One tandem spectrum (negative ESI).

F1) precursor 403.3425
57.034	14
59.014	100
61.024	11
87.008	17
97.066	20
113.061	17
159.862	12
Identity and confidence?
Tentative formulas, best first: C23H47O5- 0.95. Top candidate: [M-H]- of C23H48O5. If C23H47O5-: peaks explained: 113.061 C6H9O2-, 97.066 C6H9O-, 87.008 C3H3O3-, 59.014 C2H3O2-, 57.034 C3H5O-. The spectrum may be mixed. tR 6.5 min. Energy setting: 30.

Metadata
Source: Caenorhabditis elegans
MS platform: Thermo Orbitrap ID-X Tribrid
Method: negative mode lipidomics, C18
Material: whole worms (day 1 adults)
Genotype: wild type
Medium: NGM plates with OP50, 51 mM NaCl
Time: day 1 adult
Sample metadata: sample source: C.Elegans tissue
Data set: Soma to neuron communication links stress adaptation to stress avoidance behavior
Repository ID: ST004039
